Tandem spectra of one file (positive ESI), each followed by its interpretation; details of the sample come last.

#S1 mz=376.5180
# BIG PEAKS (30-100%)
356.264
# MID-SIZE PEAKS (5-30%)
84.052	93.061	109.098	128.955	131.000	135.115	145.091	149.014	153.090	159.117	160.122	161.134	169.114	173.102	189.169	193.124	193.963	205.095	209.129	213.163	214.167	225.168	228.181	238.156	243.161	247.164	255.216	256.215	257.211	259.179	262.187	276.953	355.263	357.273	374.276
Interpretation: Small ions: 159.117 C12H15+. Observed at 5.0 min.

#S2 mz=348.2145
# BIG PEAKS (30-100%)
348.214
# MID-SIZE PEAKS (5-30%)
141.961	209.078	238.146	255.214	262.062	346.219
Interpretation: Ion formula probably C18H31NNaO4+. Observed at 6.5 min.

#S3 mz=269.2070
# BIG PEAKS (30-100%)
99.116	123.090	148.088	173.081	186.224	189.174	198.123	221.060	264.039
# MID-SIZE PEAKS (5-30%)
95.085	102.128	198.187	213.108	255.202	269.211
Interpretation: Small ions: 102.128 C6H16N+, 99.116 C7H15+. Observed at 6.3 min.

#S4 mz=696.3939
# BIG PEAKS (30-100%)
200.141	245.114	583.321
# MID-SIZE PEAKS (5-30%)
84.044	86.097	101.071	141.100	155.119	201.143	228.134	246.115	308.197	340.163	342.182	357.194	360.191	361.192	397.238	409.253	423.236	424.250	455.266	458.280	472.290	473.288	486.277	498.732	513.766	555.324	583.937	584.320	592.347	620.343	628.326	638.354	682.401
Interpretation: Small ions: 101.071 C4H9N2O+, 84.044 C4H6NO+. Observed at 3.5 min.

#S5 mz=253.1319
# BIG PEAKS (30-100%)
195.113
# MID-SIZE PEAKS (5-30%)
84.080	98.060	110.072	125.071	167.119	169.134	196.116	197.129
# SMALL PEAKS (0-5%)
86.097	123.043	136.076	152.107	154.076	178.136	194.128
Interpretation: Small ions: 167.119 C9H15N2O+, 84.080 C5H10N+. Observed at 1.0 min.

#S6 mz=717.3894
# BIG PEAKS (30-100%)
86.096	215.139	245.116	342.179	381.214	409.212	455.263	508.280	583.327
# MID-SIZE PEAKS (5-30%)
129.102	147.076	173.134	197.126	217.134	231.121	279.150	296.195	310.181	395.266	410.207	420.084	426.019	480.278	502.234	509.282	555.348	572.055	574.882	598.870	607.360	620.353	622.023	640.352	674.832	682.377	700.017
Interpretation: Small ions: 147.076 C5H11N2O3+, 86.096 C5H12N+. Possible markers: 86.096 (leucine or isoleucine immonium). Observed at 3.6 min.

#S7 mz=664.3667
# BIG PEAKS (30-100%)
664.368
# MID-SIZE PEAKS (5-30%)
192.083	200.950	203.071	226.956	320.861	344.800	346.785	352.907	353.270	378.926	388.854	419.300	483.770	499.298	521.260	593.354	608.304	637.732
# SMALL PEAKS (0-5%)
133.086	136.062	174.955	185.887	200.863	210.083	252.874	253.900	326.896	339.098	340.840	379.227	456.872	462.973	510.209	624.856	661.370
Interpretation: Mass differences fit C4H8 to 608.304. Small ions: 133.086 C6H13O3+. Possible markers: 133.086 (polyethylene glycol unit). Observed at 6.8 min.

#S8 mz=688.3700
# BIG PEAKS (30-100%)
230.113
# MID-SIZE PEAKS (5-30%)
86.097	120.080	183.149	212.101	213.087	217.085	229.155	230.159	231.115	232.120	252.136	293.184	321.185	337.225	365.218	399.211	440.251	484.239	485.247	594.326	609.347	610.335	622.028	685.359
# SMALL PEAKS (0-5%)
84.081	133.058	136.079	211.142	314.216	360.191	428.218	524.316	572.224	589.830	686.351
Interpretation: Small ions: 120.080 C8H10N+, 86.097 C5H12N+. Observed at 3.0 min.

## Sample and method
Mass spectrometer: maXis
Method: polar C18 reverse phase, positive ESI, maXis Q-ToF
Time: 72 h anaerobic incubation
Extract: methanol
Run type: medium control
Study: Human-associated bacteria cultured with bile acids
